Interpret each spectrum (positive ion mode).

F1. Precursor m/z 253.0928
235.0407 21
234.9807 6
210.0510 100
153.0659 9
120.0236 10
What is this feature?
Ion C10H13N4O4+, likely [M+H]+ of C10H12N4O4; structure open. Estimated probability 0.74. Retention 663 s.
Peak formulas, by exact mass: m/z 210.0510 C8H8N3O4+ (C2H5N lost); m/z 153.0659 C7H9N2O2+

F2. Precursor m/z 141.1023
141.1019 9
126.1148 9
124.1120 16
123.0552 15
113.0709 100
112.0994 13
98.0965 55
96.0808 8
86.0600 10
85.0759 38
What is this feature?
Ion C7H13N2O+, likely [M+H]+ of C7H12N2O; structure open. Estimated probability 0.80. Retention 1172 s.
Peak formulas, by exact mass: m/z 141.1019 C7H13N2O+ (precursor); m/z 113.0709 C5H9N2O+ (C2H4 lost); m/z 98.0965 C6H12N+ (HNCO lost); m/z 96.0808 C6H10N+ (CH3NO lost); m/z 86.0600 C4H8NO+ (C3H5N lost); m/z 85.0759 C4H9N2+ (C3H4O lost)

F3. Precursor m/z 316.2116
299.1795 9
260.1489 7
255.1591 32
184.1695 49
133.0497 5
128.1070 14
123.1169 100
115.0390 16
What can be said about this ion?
[M+H]+ of C16H29NO5; a weak lead is COC(=O)CCC(=O)OCCN1C(C)(C)CC(O)CC1(C)C or something close to it. Class: Fatty Acyls. Estimated probability 0.51. Retention 828 s.
Peak formulas, by exact mass: m/z 260.1489 C12H22NO5+ (C4H8 lost); m/z 255.1591 C14H23O4+ (C2H7NO lost); m/z 184.1695 C11H22NO+; m/z 133.0497 C5H9O4+; m/z 128.1070 C7H14NO+; m/z 123.1169 C9H15+; m/z 115.0390 C5H7O3+
Chance of each structure for C16H29NO5 [M+H]+: COC(=O)CCC(=O)OCCN1C(C)(C)CC(O)CC1(C)C 0.26; C=C(CC(=O)OC)OOCCN1C(C)(C)CC(O)CC1(C)C 0.12; COC(=O)CCC(=O)OCCN1C(C)(C)CCC(O)C1(C)C 0.04; something else 0.58

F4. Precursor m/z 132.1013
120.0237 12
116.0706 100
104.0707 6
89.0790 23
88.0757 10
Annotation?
Ion C6H14NO2+, likely [M+H]+ of C6H13NO2; structure open. Estimated probability 0.79. Retention 702 s.
Peak formulas, by exact mass: m/z 116.0706 C5H10NO2+ (CH4 lost); m/z 104.0707 C4H10NO2+ (C2H4 lost); m/z 88.0757 C4H10NO+ (C2H4O lost)

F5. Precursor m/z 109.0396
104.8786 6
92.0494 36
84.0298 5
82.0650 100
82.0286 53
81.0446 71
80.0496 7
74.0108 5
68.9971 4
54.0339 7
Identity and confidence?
Ion C5H5N2O+, likely [M+H]+ of C5H4N2O; structure open. Much of the strong signal is not assigned to this ion. Retention 921 s.

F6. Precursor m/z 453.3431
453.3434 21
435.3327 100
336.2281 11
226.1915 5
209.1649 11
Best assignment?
[M+H]+ of C24H44N4O4; best candidate, uncertain: O=C1CCCCC(=O)NCCCCCCNC(=O)CCCCC(=O)NCCCCCCN1. Class: Lactams. Estimated probability 0.64. Retention 781 s.
Peak formulas, by exact mass: m/z 453.3434 C24H45N4O4+ (precursor); m/z 435.3327 C24H43N4O3+ (H2O lost); m/z 336.2281 C18H30N3O3+; m/z 226.1915 C12H24N3O+; m/z 209.1649 C12H21N2O+
Chance of each structure for C24H44N4O4 [M+H]+: O=C1CCCCC(=O)NCCCCCCNC(=O)CCCCC(=O)NCCCCCCN1 0.64; O=C1CCCCCNC(=O)CCCCCNC(=O)CCCCCNC(=O)CCCCCN1 0.08; something else 0.28

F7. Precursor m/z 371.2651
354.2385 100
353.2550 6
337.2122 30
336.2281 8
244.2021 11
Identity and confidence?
[M+H]+ of C18H34N4O4; a weak lead is N'-[6-[(6-amino-6-oxohexanoyl)amino]hexyl]hexanediamide, NC(=O)CCCCC(=O)NCCCCCCNC(=O)CCCCC(N)=O or something close to it. Estimated probability 0.50. Retention 814 s.
Peak formulas, by exact mass: m/z 354.2385 C18H32N3O4+ (NH3 lost); m/z 353.2550 C18H33N4O3+ (H2O lost); m/z 336.2281 C18H30N3O3+ (H2O + NH3 lost); m/z 244.2021 C12H26N3O2+
Chance of each structure for C18H34N4O4 [M+H]+: N'-[6-[(6-amino-6-oxohexanoyl)amino]hexyl]hexanediamide, NC(=O)CCCCC(=O)NCCCCCCNC(=O)CCCCC(N)=O 0.23; something else 0.77

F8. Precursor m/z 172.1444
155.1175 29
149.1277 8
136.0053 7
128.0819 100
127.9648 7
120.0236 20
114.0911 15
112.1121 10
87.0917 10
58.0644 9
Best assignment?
Ion C8H18N3O+, likely [M+H]+ of C8H17N3O; structure open. Estimated probability 0.77. Retention 769 s.
Peak formulas, by exact mass: m/z 155.1175 C8H15N2O+ (NH3 lost); m/z 128.0819 C5H10N3O+ (C3H8 lost); m/z 114.0911 C6H12NO+ (C2H6N2 lost); m/z 112.1121 C7H14N+ (CH4N2O lost); m/z 87.0917 C4H11N2+ (C4H7NO lost); m/z 58.0644 C3H8N+
Chance of each structure for C8H17N3O [M+H]+: (2-methylhexan-3-ylideneamino)urea, CCCC(=NNC(N)=O)C(C)C 0.16; (heptan-4-ylideneamino)urea, CCCC(CCC)=NNC(N)=O 0.06; 2-piperidin-1-ylethylurea, NC(=O)NCCN1CCCCC1 (in silico) 0.03; something else 0.75

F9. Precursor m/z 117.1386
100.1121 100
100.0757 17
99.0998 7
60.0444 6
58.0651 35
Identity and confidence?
Ion C6H17N2+, likely [M+H]+ of C6H16N2; structure open. Class: Organonitrogen compounds. Estimated probability 0.84. Retention 719 s.
Peak formulas, by exact mass: m/z 100.1121 C6H14N+ (NH3 lost); m/z 58.0651 C3H8N+ (C3H9N lost)
Chance of each structure for C6H16N2 [M+H]+: 1,6-Hexanediamine, NCCCCCCN 0.08; n1-Methylpentane-1,5-diamine, CNCCCCCN 0.04; N'-propylpropane-1,3-diamine, CCCNCCCN 0.04; something else 0.84

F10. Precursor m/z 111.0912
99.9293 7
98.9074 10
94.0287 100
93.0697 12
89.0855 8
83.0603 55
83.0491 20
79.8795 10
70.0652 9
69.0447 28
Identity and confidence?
Ion formula C6H11N2+; adduct and structure open. Much of the strong signal is not assigned to this ion. Retention 675 s.

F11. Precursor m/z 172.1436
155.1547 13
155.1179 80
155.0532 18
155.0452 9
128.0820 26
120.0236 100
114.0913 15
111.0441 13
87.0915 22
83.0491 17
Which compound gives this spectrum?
Tentative composition C8H18N3O+. This spectrum alone may not be enough to confirm it. Estimated probability 0.65. Retention 690 s.
Peak formulas, by exact mass: m/z 155.1179 C8H15N2O+ (NH3 lost); m/z 128.0820 C5H10N3O+ (C3H8 lost); m/z 114.0913 C6H12NO+ (C2H6N2 lost); m/z 87.0915 C4H11N2+ (C4H7NO lost); m/z 83.0491 C5H7O+ (C3H11N3 lost)

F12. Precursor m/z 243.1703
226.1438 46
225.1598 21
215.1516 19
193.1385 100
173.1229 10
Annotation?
Ion C12H23N2O3+, likely [M+H]+ of C12H22N2O3; structure open. Much of the strong signal is not assigned to this ion. Retention 759 s.

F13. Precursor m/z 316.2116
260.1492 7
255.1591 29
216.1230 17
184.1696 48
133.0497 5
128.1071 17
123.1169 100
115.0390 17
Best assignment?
[M+H]+ of C16H29NO5; a weak lead is COC(=O)CCC(=O)OCCN1C(C)(C)CC(O)CC1(C)C or something close to it. Class: Fatty Acyls. Estimated probability 0.51. Retention 961 s.
Peak formulas, by exact mass: m/z 260.1492 C12H22NO5+ (C4H8 lost); m/z 255.1591 C14H23O4+ (C2H7NO lost); m/z 216.1230 C10H18NO4+; m/z 184.1696 C11H22NO+; m/z 133.0497 C5H9O4+; m/z 128.1071 C7H14NO+; m/z 123.1169 C9H15+; m/z 115.0390 C5H7O3+
Chance of each structure for C16H29NO5 [M+H]+: COC(=O)CCC(=O)OCCN1C(C)(C)CC(O)CC1(C)C 0.26; C=C(CC(=O)OC)OOCCN1C(C)(C)CC(O)CC1(C)C 0.12; COC(=O)CCC(=O)OCCN1C(C)(C)CCC(O)C1(C)C 0.04; something else 0.58

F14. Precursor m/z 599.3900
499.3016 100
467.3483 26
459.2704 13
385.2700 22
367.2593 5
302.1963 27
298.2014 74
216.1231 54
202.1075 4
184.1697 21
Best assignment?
Precursor loses C5H8O4 to 467.3483. Formula candidates: C31H55N2O9+, score 0.13. Retention 1220 s.

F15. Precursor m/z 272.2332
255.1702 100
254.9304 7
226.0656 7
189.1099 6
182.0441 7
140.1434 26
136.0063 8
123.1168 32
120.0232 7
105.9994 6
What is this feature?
Fragments with one fitting formula: 140.1434 C9H18N+, 123.1168 C9H15+. Retention 1056 s.

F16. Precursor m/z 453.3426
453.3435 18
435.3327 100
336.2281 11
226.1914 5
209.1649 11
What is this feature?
[M+H]+ of C24H44N4O4; best candidate, uncertain: O=C1CCCCC(=O)NCCCCCCNC(=O)CCCCC(=O)NCCCCCCN1. Class: Lactams. Estimated probability 0.64. Retention 749 s.
Peak formulas, by exact mass: m/z 453.3435 C24H45N4O4+ (precursor); m/z 435.3327 C24H43N4O3+ (H2O lost); m/z 336.2281 C18H30N3O3+; m/z 226.1914 C12H24N3O+; m/z 209.1649 C12H21N2O+
Chance of each structure for C24H44N4O4 [M+H]+: O=C1CCCCC(=O)NCCCCCCNC(=O)CCCCC(=O)NCCCCCCN1 0.64; O=C1CCCCCNC(=O)CCCCCNC(=O)CCCCCNC(=O)CCCCCN1 0.08; something else 0.28

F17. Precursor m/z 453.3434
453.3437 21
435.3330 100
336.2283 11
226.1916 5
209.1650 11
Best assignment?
[M+H]+ of C24H44N4O4; best candidate, uncertain: O=C1CCCCC(=O)NCCCCCCNC(=O)CCCCC(=O)NCCCCCCN1. Class: Lactams. Estimated probability 0.64. Retention 1023 s.
Peak formulas, by exact mass: m/z 453.3437 C24H45N4O4+ (precursor); m/z 435.3330 C24H43N4O3+ (H2O lost); m/z 336.2283 C18H30N3O3+; m/z 226.1916 C12H24N3O+; m/z 209.1650 C12H21N2O+
Chance of each structure for C24H44N4O4 [M+H]+: O=C1CCCCC(=O)NCCCCCCNC(=O)CCCCC(=O)NCCCCCCN1 0.64; O=C1CCCCCNC(=O)CCCCCNC(=O)CCCCCNC(=O)CCCCCN1 0.08; something else 0.28

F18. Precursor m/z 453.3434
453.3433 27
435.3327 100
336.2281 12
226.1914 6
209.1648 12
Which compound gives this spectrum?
[M+H]+ of C24H44N4O4; best candidate, uncertain: O=C1CCCCC(=O)NCCCCCCNC(=O)CCCCC(=O)NCCCCCCN1. Class: Lactams. Estimated probability 0.64. Retention 1197 s.
Peak formulas, by exact mass: m/z 453.3433 C24H45N4O4+ (precursor); m/z 435.3327 C24H43N4O3+ (H2O lost); m/z 336.2281 C18H30N3O3+; m/z 226.1914 C12H24N3O+; m/z 209.1648 C12H21N2O+
Chance of each structure for C24H44N4O4 [M+H]+: O=C1CCCCC(=O)NCCCCCCNC(=O)CCCCC(=O)NCCCCCCN1 0.64; O=C1CCCCCNC(=O)CCCCCNC(=O)CCCCCNC(=O)CCCCCN1 0.08; something else 0.28

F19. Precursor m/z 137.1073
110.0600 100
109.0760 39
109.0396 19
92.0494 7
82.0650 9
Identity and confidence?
Tentative composition C8H13N2+. Another ion of the same compound would help confirm this. Much of the strong signal is not assigned to this ion. Retention 827 s.

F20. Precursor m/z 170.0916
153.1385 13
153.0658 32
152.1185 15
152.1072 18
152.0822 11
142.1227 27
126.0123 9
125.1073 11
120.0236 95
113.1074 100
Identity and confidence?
Tentative composition C7H12N3O2+. A better scan would help confirm this. Much of the strong signal is not assigned to this ion. Retention 683 s.

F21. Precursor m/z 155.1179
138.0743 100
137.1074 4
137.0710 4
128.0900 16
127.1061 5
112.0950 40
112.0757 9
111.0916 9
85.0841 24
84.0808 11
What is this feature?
Tentative composition C8H15N2O+. Much of the strong signal is not assigned to this ion. Retention 887 s.

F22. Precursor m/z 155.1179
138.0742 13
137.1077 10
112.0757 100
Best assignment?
Ion C8H15N2O+, likely [M+H]+ of C8H14N2O; structure open. Estimated probability 0.79. Retention 1037 s.
Peak formulas, by exact mass: m/z 137.1077 C8H13N2+ (H2O lost); m/z 112.0757 C6H10NO+ (C2H5N lost)

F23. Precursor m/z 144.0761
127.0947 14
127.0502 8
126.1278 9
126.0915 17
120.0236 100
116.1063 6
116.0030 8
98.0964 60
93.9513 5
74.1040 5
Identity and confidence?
Tentative composition C5H10N3O2+. Another ion of the same compound would help confirm this. Much of the strong signal is not assigned to this ion. Retention 688 s.

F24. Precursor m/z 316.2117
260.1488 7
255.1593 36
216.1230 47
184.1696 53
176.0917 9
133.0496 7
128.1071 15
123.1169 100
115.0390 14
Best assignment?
[M+H]+ of C16H29NO5; a weak lead is COC(=O)CCC(=O)OCCN1C(C)(C)CC(O)CC1(C)C or something close to it. Class: Fatty Acyls. Estimated probability 0.51. Retention 996 s.
Peak formulas, by exact mass: m/z 260.1488 C12H22NO5+ (C4H8 lost); m/z 255.1593 C14H23O4+ (C2H7NO lost); m/z 216.1230 C10H18NO4+; m/z 184.1696 C11H22NO+; m/z 176.0917 C7H14NO4+; m/z 133.0496 C5H9O4+; m/z 128.1071 C7H14NO+; m/z 123.1169 C9H15+; m/z 115.0390 C5H7O3+
Chance of each structure for C16H29NO5 [M+H]+: COC(=O)CCC(=O)OCCN1C(C)(C)CC(O)CC1(C)C 0.26; C=C(CC(=O)OC)OOCCN1C(C)(C)CC(O)CC1(C)C 0.12; COC(=O)CCC(=O)OCCN1C(C)(C)CCC(O)C1(C)C 0.04; something else 0.58

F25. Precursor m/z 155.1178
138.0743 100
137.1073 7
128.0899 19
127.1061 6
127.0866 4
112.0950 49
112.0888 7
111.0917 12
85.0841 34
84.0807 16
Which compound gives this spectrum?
Tentative composition C8H15N2O+. Much of the strong signal is not assigned to this ion. Retention 967 s.

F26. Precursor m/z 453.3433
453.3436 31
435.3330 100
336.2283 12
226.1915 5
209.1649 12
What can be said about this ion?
[M+H]+ of C24H44N4O4; best candidate, uncertain: O=C1CCCCC(=O)NCCCCCCNC(=O)CCCCC(=O)NCCCCCCN1. Estimated probability 0.64. Retention 1058 s.
Peak formulas, by exact mass: m/z 453.3436 C24H45N4O4+ (precursor); m/z 435.3330 C24H43N4O3+ (H2O lost); m/z 336.2283 C18H30N3O3+; m/z 226.1915 C12H24N3O+; m/z 209.1649 C12H21N2O+
Chance of each structure for C24H44N4O4 [M+H]+: O=C1CCCCC(=O)NCCCCCCNC(=O)CCCCC(=O)NCCCCCCN1 0.64; O=C1CCCCCNC(=O)CCCCCNC(=O)CCCCCNC(=O)CCCCCN1 0.08; something else 0.28

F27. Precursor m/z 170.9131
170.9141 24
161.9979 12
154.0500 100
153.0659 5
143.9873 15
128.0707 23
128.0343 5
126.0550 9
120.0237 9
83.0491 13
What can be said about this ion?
Reads as inorganic or metal-containing ion. A better scan would help confirm this. Estimated probability 0.78. Retention 651 s.

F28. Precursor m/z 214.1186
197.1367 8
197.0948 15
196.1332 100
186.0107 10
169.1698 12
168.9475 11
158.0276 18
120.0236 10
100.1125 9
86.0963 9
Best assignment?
Fragments with one fitting formula: 100.1125 C6H14N+, 86.0963 C5H12N+. Retention 1053 s.

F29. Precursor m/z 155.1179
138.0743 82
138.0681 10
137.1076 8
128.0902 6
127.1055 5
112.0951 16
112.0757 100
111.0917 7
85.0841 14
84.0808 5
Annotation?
Tentative composition C8H15N2O+. Another ion of the same compound would help confirm this. Much of the strong signal is not assigned to this ion. Retention 1002 s.

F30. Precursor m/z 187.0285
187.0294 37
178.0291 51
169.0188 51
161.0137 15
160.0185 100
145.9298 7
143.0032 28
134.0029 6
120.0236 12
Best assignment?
Precursor loses H2O to 169.0188, HCN to 160.0185. Retention 667 s.

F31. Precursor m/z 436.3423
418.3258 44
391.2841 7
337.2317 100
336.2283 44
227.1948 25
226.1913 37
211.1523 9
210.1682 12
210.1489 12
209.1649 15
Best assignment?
Tentative composition C26H46NO4+. This spectrum alone may not be enough to confirm it. Much of the strong signal is not assigned to this ion. Retention 1032 s.

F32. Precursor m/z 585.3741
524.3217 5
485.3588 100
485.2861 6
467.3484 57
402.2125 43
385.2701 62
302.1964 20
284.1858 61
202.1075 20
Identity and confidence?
Tentative composition C30H53N2O9+. Estimated probability 0.55. Retention 927 s.
Peak formulas, by exact mass: m/z 524.3217 C28H46NO8+ (C2H7NO lost); m/z 485.3588 C26H49N2O6+; m/z 485.2861 C24H41N2O8+; m/z 467.3484 C26H47N2O5+; m/z 402.2125 C19H32NO8+; m/z 385.2701 C20H37N2O5+; m/z 302.1964 C15H28NO5+; m/z 284.1858 C15H26NO4+; m/z 202.1075 C9H16NO4+

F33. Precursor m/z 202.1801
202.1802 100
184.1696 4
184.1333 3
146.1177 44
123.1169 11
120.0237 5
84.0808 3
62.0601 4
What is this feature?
[M+H]+ of C11H23NO2; a weak lead is 4-Hydroxy-1-(2-hydroxyethyl)-2,2,6,6-tetramethylpiperidine, CC1(C)CC(O)CC(C)(C)N1CCO or something close to it. Estimated probability 0.58. Retention 709 s.
Peak formulas, by exact mass: m/z 202.1802 C11H24NO2+ (precursor); m/z 184.1696 C11H22NO+ (H2O lost); m/z 146.1177 C7H16NO2+ (C4H8 lost); m/z 123.1169 C9H15+ (C2H9NO2 lost); m/z 84.0808 C5H10N+; m/z 62.0601 C2H8NO+
Chance of each structure for C11H23NO2 [M+H]+: 4-Hydroxy-1-(2-hydroxyethyl)-2,2,6,6-tetramethylpiperidine, CC1(C)CC(O)CC(C)(C)N1CCO 0.36; 1-(1-hydroxyethyl)-2,2,6,6-tetramethylpiperidin-4-ol, CC(O)N1C(C)(C)CC(O)CC1(C)C 0.06; 1-(2-hydroxyethyl)-2,2,5,5-tetramethylpiperidin-4-ol, CC1(C)CN(CCO)C(C)(C)CC1O 0.05; something else 0.53

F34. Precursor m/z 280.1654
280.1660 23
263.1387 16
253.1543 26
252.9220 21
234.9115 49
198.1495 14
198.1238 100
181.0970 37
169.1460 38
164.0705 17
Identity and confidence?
Ion C14H22N3O3+, likely [M+H]+ of C14H21N3O3; structure open. Estimated probability 0.81. Retention 1186 s.
Peak formulas, by exact mass: m/z 280.1660 C14H22N3O3+ (precursor); m/z 263.1387 C14H19N2O3+ (NH3 lost); m/z 253.1543 C13H21N2O3+ (HCN lost); m/z 198.1495 C11H20NO2+ (C3H2N2O lost); m/z 198.1238 C9H16N3O2+ (C5H6O lost); m/z 181.0970 C9H13N2O2+ (C5H9NO lost); m/z 164.0705 C9H10NO2+

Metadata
Source given for the study: environmental samples
Acquired on: LTQ Orbitrap Velos Pro
Sample metadata: setting: Laurel stream; material: stream water; microcosm type: abiotic; time: day 14; treatment: DBNPA biocide; health: hydraulic fracturing impacted
Project: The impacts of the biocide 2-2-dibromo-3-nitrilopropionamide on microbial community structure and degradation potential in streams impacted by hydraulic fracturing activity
